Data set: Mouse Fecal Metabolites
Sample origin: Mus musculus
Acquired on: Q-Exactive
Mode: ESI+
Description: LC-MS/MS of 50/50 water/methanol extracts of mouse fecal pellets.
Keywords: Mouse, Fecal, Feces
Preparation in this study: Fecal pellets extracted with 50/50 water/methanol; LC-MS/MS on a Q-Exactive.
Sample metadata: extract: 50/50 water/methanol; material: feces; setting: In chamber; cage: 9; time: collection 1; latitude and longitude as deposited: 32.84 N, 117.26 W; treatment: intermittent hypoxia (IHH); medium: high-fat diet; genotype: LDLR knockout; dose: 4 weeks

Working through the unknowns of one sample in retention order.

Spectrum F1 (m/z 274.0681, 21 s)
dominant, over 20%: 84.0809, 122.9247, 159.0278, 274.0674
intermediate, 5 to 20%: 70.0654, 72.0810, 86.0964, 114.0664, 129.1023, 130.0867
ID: Small ions: 86.0964 C5H12N+, 84.0809 C5H10N+, 72.0810 C4H10N+, 70.0654 C4H8N+. Possible markers: 84.0809 (lysine or pipecolate immonium), 70.0654 (proline immonium). No formula scored well. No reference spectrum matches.

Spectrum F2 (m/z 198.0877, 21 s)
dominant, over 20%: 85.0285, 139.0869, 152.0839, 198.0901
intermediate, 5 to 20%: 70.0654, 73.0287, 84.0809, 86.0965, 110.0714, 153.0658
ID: Losses from the precursor: CH3NO to 153.0658. Small ions: 86.0965 C5H12N+, 85.0285 C4H5O2+, 84.0809 C5H10N+, 73.0287 C3H5O2+, 70.0654 C4H8N+. Possible markers: 86.0965 (leucine or isoleucine immonium), 84.0809 (lysine or pipecolate immonium), 70.0654 (proline immonium). No formula scored well. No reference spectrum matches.

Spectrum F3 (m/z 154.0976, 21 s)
dominant, over 20%: 95.0604 [C5H7N2+], 112.0870 [C5H10N3+], 136.0871 [C7H10N3+], 154.0973 [C7H12N3O+ (precursor)]
intermediate, 5 to 20%: 96.0635, 110.0714 [C5H8N3+], 119.0190, 122.0714 [C6H8N3+], 130.0169, 131.0192
ID: [M+H]+ of C7H11N3O; best candidate, uncertain: N-Acetylhistamine, CC(=O)NCCc1c[nH]cn1. A better scan would help confirm this. (p = 0.67).
Possible structures for C7H11N3O [M+H]+ (probability): 0.67 N-Acetylhistamine, CC(=O)NCCc1c[nH]cn1; 0.33 none of these

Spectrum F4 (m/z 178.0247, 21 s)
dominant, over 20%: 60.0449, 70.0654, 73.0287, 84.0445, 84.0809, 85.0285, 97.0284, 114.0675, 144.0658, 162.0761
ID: Small ions: 85.0285 C4H5O2+, 84.0445 C4H6NO+, 73.0287 C3H5O2+, 70.0654 C4H8N+. Possible markers: 84.0445 (glutamate or glutamine fragment), 70.0654 (proline immonium). No formula scored well. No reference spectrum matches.

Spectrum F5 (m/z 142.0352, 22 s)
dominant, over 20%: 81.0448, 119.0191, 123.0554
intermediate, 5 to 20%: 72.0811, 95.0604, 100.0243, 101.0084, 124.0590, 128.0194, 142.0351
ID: No formula scored well. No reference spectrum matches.

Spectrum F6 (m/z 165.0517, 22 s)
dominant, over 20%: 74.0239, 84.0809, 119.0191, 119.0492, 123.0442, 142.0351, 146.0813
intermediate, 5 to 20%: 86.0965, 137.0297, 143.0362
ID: Small ions: 74.0239 C2H4NO2+. No formula scored well. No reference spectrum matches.

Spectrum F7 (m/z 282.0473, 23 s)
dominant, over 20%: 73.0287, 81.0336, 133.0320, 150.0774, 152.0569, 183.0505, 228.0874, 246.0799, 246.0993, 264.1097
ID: Small ions: 73.0287 C3H5O2+. No formula scored well. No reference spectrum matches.

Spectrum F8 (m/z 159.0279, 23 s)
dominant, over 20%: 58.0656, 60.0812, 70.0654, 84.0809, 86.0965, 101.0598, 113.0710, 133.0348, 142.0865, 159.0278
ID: No formula scored well. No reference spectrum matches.

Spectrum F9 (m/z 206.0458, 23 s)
dominant, over 20%: 60.0449 [C2H6NO+], 72.0811 [C4H10N+], 74.0603 [C3H8NO+], 84.0445 [C4H6NO+], 84.0809 [C5H10N+], 86.0965 [C5H12N+], 146.0450, 146.9724 [C2H4NaO4S+], 206.0460 [C5H13NNaO4S+ (precursor)]
intermediate, 5 to 20%: 172.0605
ID: [M+Na]+ of C5H13NO4S; best candidate, uncertain: choline sulfate, C[N+](C)(C)CCOS(=O)(=O)[O-]. (p = 0.57).
Possible structures (probability): 0.57 choline sulfate, C[N+](C)(C)CCOS(=O)(=O)[O-] as [M+Na]+; 0.04 (2-hydroxy-2-sulfoethyl)-trimethylazanium, C[N+](C)(C)CC(O)S(=O)(=O)O as [M+Na]+; 0.39 none of these

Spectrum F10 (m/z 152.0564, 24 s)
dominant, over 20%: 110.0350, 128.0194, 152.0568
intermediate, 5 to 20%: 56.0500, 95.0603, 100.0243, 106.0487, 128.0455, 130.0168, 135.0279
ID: Ion formula C5H6N5O+; adduct and structure open.

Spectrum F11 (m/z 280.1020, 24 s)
dominant, over 20%: 81.0336 [C5H5O+], 84.0808 [C5H10N+], 97.0284 [C5H5O2+], 180.0655 [C9H10NO3+], 216.1227, 244.0807 [C10H14NO6+], 244.1172, 246.0778, 262.0912 [C10H16NO7+], 262.1273
ID: Tentative composition C10H18NO8+. (p = 0.70)

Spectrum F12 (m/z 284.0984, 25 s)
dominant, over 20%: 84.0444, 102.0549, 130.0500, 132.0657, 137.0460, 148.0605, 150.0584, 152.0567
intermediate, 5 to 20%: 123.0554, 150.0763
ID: Losses from the precursor: C5H8O4 to 152.0567. Small ions: 132.0657 C5H10NO3+, 130.0500 C5H8NO3+, 102.0549 C4H8NO2+, 84.0444 C4H6NO+. Possible markers: 84.0444 (glutamate or glutamine fragment). No formula scored well. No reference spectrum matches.

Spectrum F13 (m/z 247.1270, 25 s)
dominant, over 20%: 72.0810 [C4H10N+], 84.0808 [C5H10N+], 86.0964 [C5H12N+], 148.0605 [C5H10NO4+], 200.1282
intermediate, 5 to 20%: 147.0139, 189.0244, 228.1212, 230.1014 [C10H16NO5+], 247.1285 [C10H19N2O5+ (precursor)]
ID: Ion C10H19N2O5+, likely [M+H]+ of C10H18N2O5; structure open. (p = 0.92).
Possible structures for C10H18N2O5 [M+H]+ (probability): 0.13 Ile-Asp, CCC(C)C(N)C(=O)NC(CC(=O)O)C(=O)O; 0.11 Leu-Asp, CC(C)CC(N)C(=O)NC(CC(=O)O)C(=O)O; 0.07 Asp-Ile, CCC(C)C(NC(=O)C(N)CC(=O)O)C(=O)O; 0.69 none of these

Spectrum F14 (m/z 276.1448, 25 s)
dominant, over 20%: 84.0444 [C4H6NO+], 84.0808 [C5H10N+], 86.0964 [C5H12N+], 132.1020 [C6H14NO2+], 138.0552 [C7H8NO2+], 164.1070 [C10H14NO+], 223.1440, 230.1384 [C11H20NO4+], 258.1327 [C12H20NO5+], 276.1431 [C12H22NO6+ (precursor)]
ID: Tentative composition C12H22NO6+. Another ion of the same compound would help confirm this. (p = 0.81)

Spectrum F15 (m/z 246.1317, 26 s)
dominant, over 20%: 72.0810 [C4H10N+], 86.0964 [C5H12N+], 200.1283 [C10H18NO3+], 228.1210, 246.1326 [C11H20NO5+ (precursor)]
intermediate, 5 to 20%: 131.0578, 148.0605 [C5H10NO4+], 182.1173 [C10H16NO2+], 183.1120, 218.1385 [C10H20NO4+]
ID: Ion C11H20NO5+, likely [M+H]+ of C11H19NO5; structure open. (p = 0.86)

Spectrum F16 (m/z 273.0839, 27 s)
dominant, over 20%: 137.0460 [C5H5N4O+]
intermediate, 5 to 20%: 70.0654, 72.0810, 84.0808, 86.0964, 114.0663, 116.0707, 138.0499, 159.0276
minor, up to 5%: 171.1492
ID: Tentative composition C10H9N8O2+. A better scan would help confirm this. (p = 0.75)

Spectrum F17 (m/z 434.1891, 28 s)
dominant, over 20%: 72.0810 [C4H10N+], 137.0459, 169.0971 [C8H13N2O2+], 201.0694, 434.1891 [C17H32N5O4S2+ (precursor)]
intermediate, 5 to 20%: 70.0654 [C4H8N+], 127.0867 [C6H11N2O+], 306.1293, 323.1562, 416.1793 [C17H30N5O3S2+]
ID: Ion C17H32N5O4S2+, likely [M+H]+ of C17H31N5O4S2; structure open. Class: Carboxylic acids and derivatives. (p = 0.86)

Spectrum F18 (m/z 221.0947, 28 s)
dominant, over 20%: 84.0808 [C5H10N+], 90.0549 [C3H8NO2+], 104.0528 [C4H10NS+], 126.0551 [C6H8NO2+], 133.0319 [C5H9O2S+], 138.0552 [C7H8NO2+], 150.0583 [C5H12NO2S+], 186.0762, 202.1078, 204.0868
ID: Tentatively Alanyl-methionine, CSCCC(NC(=O)C(C)N)C(=O)O or a related isomer (C8H16N2O3S, [M+H]+). Class: Carboxylic acids and derivatives. A better scan would help confirm this. (p = 0.55).
Possible structures for C8H16N2O3S [M+H]+ (probability): 0.55 Alanyl-methionine, CSCCC(NC(=O)C(C)N)C(=O)O; 0.45 none of these

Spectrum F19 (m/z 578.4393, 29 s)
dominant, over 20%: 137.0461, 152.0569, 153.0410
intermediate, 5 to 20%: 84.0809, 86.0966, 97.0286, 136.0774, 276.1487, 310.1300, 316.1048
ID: Small ions: 86.0966 C5H12N+, 84.0809 C5H10N+. Possible markers: 86.0966 (leucine or isoleucine immonium), 84.0809 (lysine or pipecolate immonium). No formula scored well. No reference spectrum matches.

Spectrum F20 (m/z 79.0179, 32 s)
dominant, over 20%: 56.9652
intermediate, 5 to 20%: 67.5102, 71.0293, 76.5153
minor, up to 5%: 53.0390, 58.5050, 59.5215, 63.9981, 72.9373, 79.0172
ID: Tentative composition C5H3O+. Possibly formed in the source. Much of the strong signal is not assigned to this ion.

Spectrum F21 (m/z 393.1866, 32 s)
dominant, over 20%: 84.0808 [C5H10N+], 86.0964 [C5H12N+], 120.0808 [C8H10N+], 164.1070 [C10H14NO+], 200.1282 [C10H18NO3+], 263.0881 [C9H15N2O7+], 311.1584 [C15H23N2O5+], 339.1546 [C16H23N2O6+], 340.1581
intermediate, 5 to 20%: 96.0443 [C5H6NO+]
ID: Ion C16H29N2O9+, likely [M+H]+ of C16H28N2O9; structure open. (p = 0.74)

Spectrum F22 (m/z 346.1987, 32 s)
dominant, over 20%: 72.0810 [C4H10N+], 86.0964 [C5H12N+], 171.1491 [C9H19N2O+], 173.1285 [C8H17N2O2+], 185.1649 [C10H21N2O+], 187.1442 [C9H19N2O2+]
intermediate, 5 to 20%: 84.0808 [C5H10N+], 148.0605 [C5H10NO4+], 199.1442 [C10H19N2O2+], 213.1597 [C11H21N2O2+]
ID: Tentatively Val-Val-Glu, CC(C)C(N)C(=O)NC(C(=O)NC(CCC(=O)O)C(=O)O)C(C)C or a related isomer (C15H27N3O6, [M+H]+). (p = 0.51).
Possible structures for C15H27N3O6 [M+H]+ (probability): 0.42 Val-Val-Glu, CC(C)C(N)C(=O)NC(C(=O)NC(CCC(=O)O)C(=O)O)C(C)C; 0.03 Val-Glu-Val, CC(C)C(N)C(=O)NC(CCC(=O)O)C(=O)NC(C(=O)O)C(C)C; 0.55 none of these

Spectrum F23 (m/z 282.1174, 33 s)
dominant, over 20%: 120.0809 [C8H10N+], 136.0635, 137.0460 [C5H5N4O+], 150.0775 [C6H8N5+], 152.0567 [C5H6N5O+]
intermediate, 5 to 20%: 70.0654 [C4H8N+], 74.0603 [C3H8NO+], 84.0808 [C5H10N+], 136.0774, 151.0617 [C6H7N4O+]
ID: Tentative composition C11H16N5O4+. A better scan would help confirm this. (p = 0.69)

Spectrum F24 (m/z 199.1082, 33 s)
dominant, over 20%: 70.0654 [C4H8N+], 72.0810 [C4H10N+], 84.0808 [C5H10N+], 86.0964 [C5H12N+], 130.0864 [C6H12NO2+], 163.0864 [C9H11N2O+], 181.0972 [C9H13N2O2+], 181.1334, 182.0810 [C9H12NO3+], 199.1079 [C9H15N2O3+ (precursor)]
ID: Tentative composition C9H15N2O3+. (p = 0.86)

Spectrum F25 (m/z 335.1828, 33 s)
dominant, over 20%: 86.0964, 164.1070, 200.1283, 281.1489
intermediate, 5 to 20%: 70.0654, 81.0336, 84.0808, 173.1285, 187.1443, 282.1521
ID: Losses from the precursor: C6H10O5 to 173.1285. Small ions: 86.0964 C5H12N+, 84.0808 C5H10N+, 70.0654 C4H8N+. Possible markers: 86.0964 (leucine or isoleucine immonium), 84.0808 (lysine or pipecolate immonium). Tentative formulas, best first: C14H27N2O7+ (score 0.28, explains 95%). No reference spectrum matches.

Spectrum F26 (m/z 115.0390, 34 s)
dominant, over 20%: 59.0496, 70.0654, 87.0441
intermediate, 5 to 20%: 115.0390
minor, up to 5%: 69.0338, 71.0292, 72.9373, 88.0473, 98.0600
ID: Losses from the precursor: CO to 87.0441. Small ions: 87.0441 C4H7O2+, 59.0496 C3H7O+. No formula scored well. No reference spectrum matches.

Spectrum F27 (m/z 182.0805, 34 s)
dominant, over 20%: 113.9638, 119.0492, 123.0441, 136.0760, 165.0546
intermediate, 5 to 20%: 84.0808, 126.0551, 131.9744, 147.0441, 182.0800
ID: Losses from the precursor: NH3 to 165.0546, H2O + NH3 to 147.0441, CH2O2 to 136.0760. Tentative formulas, best first: C9H12NO3+ (score 0.90, explains 63%). If right, neutral C9H11NO3, [M+H]+. If C9H12NO3+: fragments: 165.0546 C9H9O3+, 147.0441 C9H7O2+, 136.0760 C8H10NO+, 126.0551 C6H8NO2+, 123.0441 C7H7O2+, 119.0492 C8H7O+, 84.0808 C5H10N+. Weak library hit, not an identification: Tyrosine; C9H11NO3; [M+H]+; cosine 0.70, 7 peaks.

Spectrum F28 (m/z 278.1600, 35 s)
dominant, over 20%: 84.0808 [C5H10N+], 86.0964 [C5H12N+], 116.0707 [C5H10NO2+], 120.0809 [C8H10N+], 136.0759 [C8H10NO+], 180.0656 [C9H10NO3+], 214.1438 [C11H20NO3+], 234.1126, 242.1384 [C12H20NO4+], 260.1487 [C12H22NO5+]
ID: Tentative composition C12H24NO6+. (p = 0.53)

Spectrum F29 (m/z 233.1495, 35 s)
dominant, over 20%: 74.0602 [C3H8NO+], 86.0964 [C5H12N+], 132.1020 [C6H14NO2+]
intermediate, 5 to 20%: 56.0499 [C3H6N+], 72.0810 [C4H10N+], 134.0813 [C5H12NO3+], 187.1442 [C9H19N2O2+], 233.1492 [C10H21N2O4+ (precursor)]
minor, up to 5%: 87.0997, 215.1389 [C10H19N2O3+]
ID: Ion C10H21N2O4+, likely [M+H]+ of C10H20N2O4; structure open. Class: Carboxylic acids and derivatives. (p = 0.96).
Possible structures for C10H20N2O4 [M+H]+ (probability): 0.30 Threonylleucine, CC(C)CC(NC(=O)C(N)C(C)O)C(=O)O; 0.10 Thr-Ile, CCC(C)C(NC(=O)C(N)C(C)O)C(=O)O; 0.60 none of these

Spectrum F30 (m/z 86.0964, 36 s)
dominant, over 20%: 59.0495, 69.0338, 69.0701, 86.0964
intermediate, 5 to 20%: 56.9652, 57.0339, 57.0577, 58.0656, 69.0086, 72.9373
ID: Tentative composition C5H12N+. Possibly formed in the source.

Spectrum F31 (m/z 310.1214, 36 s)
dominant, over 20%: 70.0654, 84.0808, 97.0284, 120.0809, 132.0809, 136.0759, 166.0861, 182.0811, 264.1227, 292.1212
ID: Small ions: 132.0809 C9H10N+, 120.0809 C8H10N+, 84.0808 C5H10N+, 70.0654 C4H8N+. Possible markers: 120.0809 (phenylalanine immonium), 84.0808 (lysine or pipecolate immonium), 70.0654 (proline immonium). No formula scored well. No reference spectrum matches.

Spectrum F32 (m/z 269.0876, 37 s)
dominant, over 20%: 137.0460 [C5H5N4O+], 153.0407 [C5H5N4O2+]
intermediate, 5 to 20%: 70.0654 [C4H8N+], 84.0808 [C5H10N+], 86.0964, 110.0713 [C5H8N3+], 117.0547 [C5H9O3+], 127.0391 [C6H7O3+], 152.0566 [C4H10NO5+]
minor, up to 5%: 121.0479
ID: Tentatively Inosine, O=c1nc[nH]c2c1ncn2C1OC(CO)C(O)C1O or a related isomer (C10H12N4O5, [M+H]+). (p = 0.52).
Possible structures for C10H12N4O5 [M+H]+ (probability): 0.27 Inosine, O=c1nc[nH]c2c1ncn2C1OC(CO)C(O)C1O; 0.05 O=C1N=CN=C2C1C=NN2C1OC(CO)C(O)C1O; 0.68 none of these

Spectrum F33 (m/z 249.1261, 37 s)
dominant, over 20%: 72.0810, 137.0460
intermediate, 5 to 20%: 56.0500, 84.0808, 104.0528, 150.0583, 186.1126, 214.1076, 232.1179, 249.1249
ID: Ion formula C10H21N2O3S+; adduct and structure open. Much of the strong signal is not assigned to this ion.

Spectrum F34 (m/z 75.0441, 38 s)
dominant, over 20%: 56.0500, 57.0340 [C3H5O+], 60.5203, 72.0281, 75.0443 [C3H7O2+ (precursor)]
intermediate, 5 to 20%: 58.0656, 60.0218, 69.0270, 69.5254, 71.5300
ID: Ion C3H7O2+, likely [M+H]+ of C3H6O2; structure open. (p = 0.96).
Possible structures for C3H6O2 [M+H]+ (probability): 0.24 Hydroxyacetone, CC(=O)CO; 0.10 propionate, CCC(=O)O; 0.07 Reuterin, O=CCCO; 0.04 oxido(propylidene)oxidanium, CCC=[O+][O-]; 0.55 none of these
